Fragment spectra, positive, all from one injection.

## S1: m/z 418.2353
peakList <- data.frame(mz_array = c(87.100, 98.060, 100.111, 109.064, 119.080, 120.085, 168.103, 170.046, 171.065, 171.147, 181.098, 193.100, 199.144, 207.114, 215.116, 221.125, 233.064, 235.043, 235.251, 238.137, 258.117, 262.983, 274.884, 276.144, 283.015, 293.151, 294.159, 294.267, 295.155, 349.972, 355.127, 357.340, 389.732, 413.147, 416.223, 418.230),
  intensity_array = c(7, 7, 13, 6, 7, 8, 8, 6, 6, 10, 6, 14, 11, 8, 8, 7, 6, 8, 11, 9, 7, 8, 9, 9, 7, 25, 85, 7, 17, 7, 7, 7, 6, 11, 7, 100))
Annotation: Tentative formulas, best first: C20H37NO6P+ 0.21. It comes off at 173 s.

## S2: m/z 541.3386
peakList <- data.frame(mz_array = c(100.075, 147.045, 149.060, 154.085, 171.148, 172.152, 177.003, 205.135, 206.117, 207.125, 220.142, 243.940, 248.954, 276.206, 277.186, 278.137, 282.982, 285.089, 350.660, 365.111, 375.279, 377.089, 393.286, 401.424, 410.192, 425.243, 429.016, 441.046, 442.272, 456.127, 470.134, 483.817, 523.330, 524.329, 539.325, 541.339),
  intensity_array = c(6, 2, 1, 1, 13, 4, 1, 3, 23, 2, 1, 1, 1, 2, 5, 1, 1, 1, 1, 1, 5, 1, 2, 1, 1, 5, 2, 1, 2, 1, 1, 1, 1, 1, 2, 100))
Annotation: Likely formula C30H44N4O5 ([M+H]+, ion C30H45N4O5+). This scan alone may not settle the call. It comes off at 163 s.
Fragment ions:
541.339: precursor
523.330: C30H43N4O4+ loss of H2O
442.272: C25H36N3O4+ loss of C5H9NO
425.243: C25H33N2O4+
393.286: C21H37N4O3+
375.279: C26H35N2+
277.186: C11H25N4O4+
276.206: C16H26N3O+
207.125: C10H15N4O+
206.117: C12H16NO2+
205.135: C12H17N2O+
149.060: C9H9O2+
147.045: C9H7O2+
100.075: C5H10NO+
Structure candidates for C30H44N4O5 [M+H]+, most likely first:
CC(=O)NCCCNCCCCN(CCCNC(=O)CCc1ccc(O)cc1)C(=O)CCc1ccc(O)cc1 (in silico) (0.14)
none of these (0.86)

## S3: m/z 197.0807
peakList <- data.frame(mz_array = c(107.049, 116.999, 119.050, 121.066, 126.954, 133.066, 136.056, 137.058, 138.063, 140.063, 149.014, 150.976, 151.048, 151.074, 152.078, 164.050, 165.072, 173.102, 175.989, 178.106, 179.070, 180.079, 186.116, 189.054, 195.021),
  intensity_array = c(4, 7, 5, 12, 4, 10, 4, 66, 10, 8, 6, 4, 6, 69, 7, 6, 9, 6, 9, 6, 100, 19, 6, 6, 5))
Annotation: Likely formula C10H12O4 ([M+H]+, ion C10H13O4+). This scan alone may not settle the call. It comes off at 157 s.
Fragment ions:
179.070: C10H11O3+ loss of H2O
151.074: C9H11O2+ loss of CH2O2
121.066: C8H9O+ loss of C2H4O3
119.050: C8H7O+ loss of C2H6O3
107.049: C7H7O+ loss of C3H6O3
Structure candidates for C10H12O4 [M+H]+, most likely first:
Xanthoxylin, COc1cc(O)c(C(C)=O)c(OC)c1 (0.32)
none of these (0.68)

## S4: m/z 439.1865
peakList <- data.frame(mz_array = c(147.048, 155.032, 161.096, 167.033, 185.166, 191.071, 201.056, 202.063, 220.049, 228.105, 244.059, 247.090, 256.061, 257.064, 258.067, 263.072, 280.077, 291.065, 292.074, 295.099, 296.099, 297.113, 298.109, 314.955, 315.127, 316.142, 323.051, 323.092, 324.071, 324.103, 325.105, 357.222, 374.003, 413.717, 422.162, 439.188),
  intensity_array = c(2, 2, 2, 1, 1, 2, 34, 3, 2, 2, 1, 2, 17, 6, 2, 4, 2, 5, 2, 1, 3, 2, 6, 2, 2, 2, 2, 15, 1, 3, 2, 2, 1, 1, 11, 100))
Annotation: Likely formula C24H26N2O6 ([M+H]+, ion C24H27N2O6+). It comes off at 166 s.
Fragment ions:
439.188: precursor
422.162: C24H24NO6+ loss of NH3
325.105: C19H17O5+
324.103: C22H14NO2+
323.092: C19H15O5+
298.109: C17H16NO4+
297.113: C18H17O4+
291.065: C18H11O4+
263.072: C17H11O3+
256.061: C14H10NO4+
244.059: C13H10NO4+
201.056: C12H9O3+
191.071: C11H11O3+
167.033: C8H7O4+
161.096: C11H13O+

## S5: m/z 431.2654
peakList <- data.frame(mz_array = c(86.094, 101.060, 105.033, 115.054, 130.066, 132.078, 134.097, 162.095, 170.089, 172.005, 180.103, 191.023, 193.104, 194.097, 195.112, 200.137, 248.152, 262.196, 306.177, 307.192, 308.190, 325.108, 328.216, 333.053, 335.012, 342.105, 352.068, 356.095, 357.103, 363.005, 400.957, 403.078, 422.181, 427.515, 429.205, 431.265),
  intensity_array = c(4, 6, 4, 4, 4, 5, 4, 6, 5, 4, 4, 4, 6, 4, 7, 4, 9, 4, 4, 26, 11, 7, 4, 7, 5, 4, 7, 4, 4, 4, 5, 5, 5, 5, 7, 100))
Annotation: Fragments with one fitting formula: 134.097 C9H12N+, 130.066 C9H8N+, 115.054 C9H7+. Commonly read as 130.066 (indole methylene), though other structures fit. It comes off at 169 s.

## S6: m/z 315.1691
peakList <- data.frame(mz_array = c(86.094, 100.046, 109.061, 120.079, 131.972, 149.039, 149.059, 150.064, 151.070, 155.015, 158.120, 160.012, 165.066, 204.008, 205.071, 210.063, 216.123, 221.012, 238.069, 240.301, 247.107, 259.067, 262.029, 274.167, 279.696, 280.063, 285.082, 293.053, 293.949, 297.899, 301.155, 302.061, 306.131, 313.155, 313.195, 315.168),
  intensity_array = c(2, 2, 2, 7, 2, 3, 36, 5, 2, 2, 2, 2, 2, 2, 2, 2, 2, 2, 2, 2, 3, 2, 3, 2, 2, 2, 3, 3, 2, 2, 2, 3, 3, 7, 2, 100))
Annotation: Likely formula C16H24N2O3 ([M+Na]+, ion C16H24N2NaO3+). This scan alone may not settle the call. It comes off at 159 s.
Fragment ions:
315.168: precursor
301.155: C15H22N2NaO3+ loss of CH2
149.059: C9H9O2+
120.079: C6H11NNa+
109.061: C2H9N2O3+

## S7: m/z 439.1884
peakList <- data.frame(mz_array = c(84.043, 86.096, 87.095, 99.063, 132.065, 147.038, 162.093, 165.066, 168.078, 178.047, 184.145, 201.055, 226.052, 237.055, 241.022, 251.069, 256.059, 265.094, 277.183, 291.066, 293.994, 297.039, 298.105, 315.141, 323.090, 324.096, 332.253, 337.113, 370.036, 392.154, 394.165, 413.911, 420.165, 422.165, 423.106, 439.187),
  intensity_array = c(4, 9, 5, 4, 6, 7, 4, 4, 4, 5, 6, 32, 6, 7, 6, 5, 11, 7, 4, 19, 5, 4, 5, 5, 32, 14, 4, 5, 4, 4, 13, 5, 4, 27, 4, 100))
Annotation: The ion is C24H27N2O6+. This scan alone may not settle the call. It comes off at 163 s.
Fragment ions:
439.187: precursor
394.165: C23H24NO5+ loss of CH3NO
323.090: C19H15O5+
298.105: C17H16NO4+
297.039: C16H9O6+
291.066: C18H11O4+
256.059: C14H10NO4+
251.069: C16H11O3+
237.055: C15H9O3+
201.055: C12H9O3+
165.066: C8H9N2O2+
132.065: C5H10NO3+
86.096: C5H12N+
84.043: C4H6NO+

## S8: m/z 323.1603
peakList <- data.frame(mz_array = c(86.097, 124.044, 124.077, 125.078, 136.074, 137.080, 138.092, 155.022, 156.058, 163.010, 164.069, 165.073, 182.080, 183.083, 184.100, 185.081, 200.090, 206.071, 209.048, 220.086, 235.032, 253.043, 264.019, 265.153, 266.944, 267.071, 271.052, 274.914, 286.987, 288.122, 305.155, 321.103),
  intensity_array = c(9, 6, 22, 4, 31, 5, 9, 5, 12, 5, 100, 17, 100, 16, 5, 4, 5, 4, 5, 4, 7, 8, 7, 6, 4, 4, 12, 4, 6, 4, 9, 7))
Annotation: Best ion formula, uncertain: C16H23N2O5+. It comes off at 157 s.
Fragment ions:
288.122: C16H18NO4+ loss of H2O + NH3
265.153: C14H21N2O3+ loss of C2H2O2
200.090: C9H14NO4+
185.081: C9H13O4+
182.080: C9H12NO3+
164.069: C9H10NO2+
138.092: C8H12NO+
86.097: C5H12N+

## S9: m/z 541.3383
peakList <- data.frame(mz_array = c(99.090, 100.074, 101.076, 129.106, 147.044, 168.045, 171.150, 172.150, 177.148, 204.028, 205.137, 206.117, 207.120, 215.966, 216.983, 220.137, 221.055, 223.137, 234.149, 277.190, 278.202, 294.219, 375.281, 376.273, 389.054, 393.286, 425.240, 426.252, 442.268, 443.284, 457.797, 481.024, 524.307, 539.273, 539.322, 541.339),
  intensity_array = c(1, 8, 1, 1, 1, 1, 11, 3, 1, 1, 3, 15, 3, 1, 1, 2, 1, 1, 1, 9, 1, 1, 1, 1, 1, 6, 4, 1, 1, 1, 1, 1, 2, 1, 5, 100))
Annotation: Best ion formula, uncertain: C30H45N4O5+. It comes off at 162 s.
Fragment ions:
541.339: precursor
443.284: C28H35N4O+ loss of C2H10O4
442.268: C25H36N3O4+ loss of C5H9NO
426.252: C28H32N3O+
425.240: C25H33N2O4+
393.286: C21H37N4O3+
376.273: C25H34N3+
375.281: C26H35N2+
294.219: C16H28N3O2+
277.190: C16H25N2O2+
234.149: C14H20NO2+
221.055: C10H9N2O4+
206.117: C12H16NO2+
204.028: C10H6NO4+
177.148: C9H21O3+
171.150: C9H19N2O+
168.045: C11H6NO+
147.044: C9H7O2+

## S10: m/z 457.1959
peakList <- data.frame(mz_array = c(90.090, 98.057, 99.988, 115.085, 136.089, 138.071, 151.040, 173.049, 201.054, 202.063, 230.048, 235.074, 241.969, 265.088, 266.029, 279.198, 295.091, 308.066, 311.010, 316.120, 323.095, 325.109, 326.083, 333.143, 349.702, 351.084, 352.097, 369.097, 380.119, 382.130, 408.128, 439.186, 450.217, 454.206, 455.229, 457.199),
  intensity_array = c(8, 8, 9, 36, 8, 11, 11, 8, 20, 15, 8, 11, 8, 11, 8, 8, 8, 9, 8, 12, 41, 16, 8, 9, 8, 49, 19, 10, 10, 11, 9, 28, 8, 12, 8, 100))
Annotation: Best ion formula, uncertain: C24H29N2O7+. It comes off at 174 s.
Fragment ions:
457.199: precursor
439.186: C24H27N2O6+ loss of H2O
382.130: C21H20NO6+ loss of C3H9NO
369.097: C20H17O7+ loss of C4H12N2
333.143: C17H21N2O5+
326.083: C21H12NO3+
325.109: C19H17O5+
316.120: C17H18NO5+
295.091: C13H15N2O6+
266.029: C11H8NO7+
265.088: C17H13O3+
235.074: C16H11O2+
201.054: C12H9O3+
151.040: C8H7O3+
90.090: C4H12NO+

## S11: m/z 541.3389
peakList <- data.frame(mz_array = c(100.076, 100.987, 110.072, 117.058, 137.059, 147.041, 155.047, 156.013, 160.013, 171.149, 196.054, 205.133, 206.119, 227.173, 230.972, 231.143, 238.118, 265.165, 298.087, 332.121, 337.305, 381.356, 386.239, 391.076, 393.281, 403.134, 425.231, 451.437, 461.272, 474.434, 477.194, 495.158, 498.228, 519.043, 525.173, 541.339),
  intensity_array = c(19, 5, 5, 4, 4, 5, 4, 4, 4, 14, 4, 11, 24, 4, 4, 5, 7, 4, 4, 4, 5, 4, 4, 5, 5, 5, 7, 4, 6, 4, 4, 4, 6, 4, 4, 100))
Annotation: Likely formula C30H44N4O5 ([M+H]+, ion C30H45N4O5+). This scan alone may not settle the call. It comes off at 164 s.
Fragment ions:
541.339: precursor
393.281: C27H37O2+
265.165: C13H21N4O2+
238.118: C11H16N3O3+
206.119: C12H16NO2+
205.133: C12H17N2O+
171.149: C9H19N2O+
147.041: C4H7N2O4+
137.059: C8H9O2+
100.987: C3HO4+
100.076: C5H10NO+
Structure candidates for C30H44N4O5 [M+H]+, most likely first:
CC(=O)NCCCNCCCCN(CCCNC(=O)CCc1ccc(O)cc1)C(=O)CCc1ccc(O)cc1 (in silico) (0.14)
none of these (0.86)

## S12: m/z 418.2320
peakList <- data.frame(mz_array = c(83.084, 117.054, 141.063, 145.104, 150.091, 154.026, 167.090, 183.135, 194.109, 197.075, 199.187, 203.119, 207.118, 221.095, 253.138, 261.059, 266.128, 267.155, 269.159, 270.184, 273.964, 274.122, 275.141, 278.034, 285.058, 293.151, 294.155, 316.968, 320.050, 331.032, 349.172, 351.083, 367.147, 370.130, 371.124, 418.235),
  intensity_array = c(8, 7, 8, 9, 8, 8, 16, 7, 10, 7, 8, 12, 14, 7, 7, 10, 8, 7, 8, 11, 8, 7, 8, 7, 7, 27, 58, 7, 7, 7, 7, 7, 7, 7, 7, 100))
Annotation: Best ion formula, uncertain: C23H28N7O+. This scan alone may not settle the call. It comes off at 174 s.

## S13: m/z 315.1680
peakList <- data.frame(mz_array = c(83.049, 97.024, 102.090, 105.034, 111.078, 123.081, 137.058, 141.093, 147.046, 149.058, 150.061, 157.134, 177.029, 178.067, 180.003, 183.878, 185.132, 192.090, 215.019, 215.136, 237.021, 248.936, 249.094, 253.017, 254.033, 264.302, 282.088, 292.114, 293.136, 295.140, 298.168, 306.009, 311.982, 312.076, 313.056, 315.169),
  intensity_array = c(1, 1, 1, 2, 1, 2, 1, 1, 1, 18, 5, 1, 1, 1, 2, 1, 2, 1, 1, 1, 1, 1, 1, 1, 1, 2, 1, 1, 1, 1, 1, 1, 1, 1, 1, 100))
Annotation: Likely formula C16H24N2O3 ([M+Na]+, ion C16H24N2NaO3+). It comes off at 159 s.
Fragment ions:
315.169: precursor
215.136: C8H20N2NaO3+
185.132: C14H17+
157.134: C8H17N2O+
149.058: C7H10NaO2+
137.058: C6H10NaO2+
123.081: C8H11O+
111.078: C5H12NaO+
105.034: C7H5O+
102.090: C5H12NO+
83.049: C5H7O+

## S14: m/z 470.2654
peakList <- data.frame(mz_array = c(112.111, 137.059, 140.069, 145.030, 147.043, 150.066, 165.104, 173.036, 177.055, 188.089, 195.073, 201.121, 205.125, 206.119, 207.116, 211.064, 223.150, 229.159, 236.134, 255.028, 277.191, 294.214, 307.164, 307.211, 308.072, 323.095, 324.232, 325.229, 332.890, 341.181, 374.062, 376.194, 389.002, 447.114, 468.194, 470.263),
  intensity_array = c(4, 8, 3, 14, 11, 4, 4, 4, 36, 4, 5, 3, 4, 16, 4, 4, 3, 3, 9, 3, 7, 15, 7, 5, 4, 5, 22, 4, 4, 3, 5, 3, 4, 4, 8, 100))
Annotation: Best ion formula, uncertain: C26H36N3O5+. It comes off at 155 s.
Fragment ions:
470.263: precursor
325.229: C21H29N2O+
324.232: C22H30NO+
307.164: C16H23N2O4+
277.191: C16H25N2O2+
229.159: C16H21O+
223.150: C17H19+
207.116: C16H15+
206.119: C12H16NO2+
177.055: C10H9O3+
173.036: C9H5N2O2+
150.066: C7H8N3O+
112.111: C7H14N+

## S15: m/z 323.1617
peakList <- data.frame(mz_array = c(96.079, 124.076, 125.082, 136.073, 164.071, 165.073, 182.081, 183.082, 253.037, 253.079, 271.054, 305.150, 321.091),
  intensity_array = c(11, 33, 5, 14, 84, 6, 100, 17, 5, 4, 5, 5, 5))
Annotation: Best ion formula, uncertain: C16H23N2O5+. It comes off at 158 s.
Fragment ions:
305.150: C16H21N2O4+ loss of H2O
182.081: C9H12NO3+
164.071: C9H10NO2+
124.076: C7H10NO+

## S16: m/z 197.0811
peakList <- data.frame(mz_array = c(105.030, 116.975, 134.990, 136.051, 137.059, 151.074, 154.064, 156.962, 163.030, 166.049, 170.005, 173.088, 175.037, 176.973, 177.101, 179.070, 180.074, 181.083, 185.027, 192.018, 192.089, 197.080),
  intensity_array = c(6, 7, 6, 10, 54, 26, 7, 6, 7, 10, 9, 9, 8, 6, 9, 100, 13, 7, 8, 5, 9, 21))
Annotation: Likely formula C10H12O4 ([M+H]+, ion C10H13O4+). It comes off at 158 s.
Fragment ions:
197.080: precursor
179.070: C10H11O3+ loss of H2O
137.059: C8H9O2+ loss of C2H4O2
Structure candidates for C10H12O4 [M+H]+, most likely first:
Xanthoxylin, COc1cc(O)c(C(C)=O)c(OC)c1 (0.09)
3-(2,4-dihydroxy-3-methylphenyl)propanoic acid, Cc1c(O)ccc(CCC(=O)O)c1O (0.06)
2',6'-Dimethoxy-4'-hydroxyacetophenone, COc1cc(O)cc(OC)c1C(C)=O (0.04)
none of these (0.81)

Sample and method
Organism or sample type: Homo sapiens
Instrument: impact
Sample: method: C18 reverse phase, ESI positive, Maxis Impact HD; extract: ethanol-water (9:1); material: feces; time: day 6; clinical group: healthy
Title: Malawi Legume Study
Keywords: Stool, metabolomics
Accession: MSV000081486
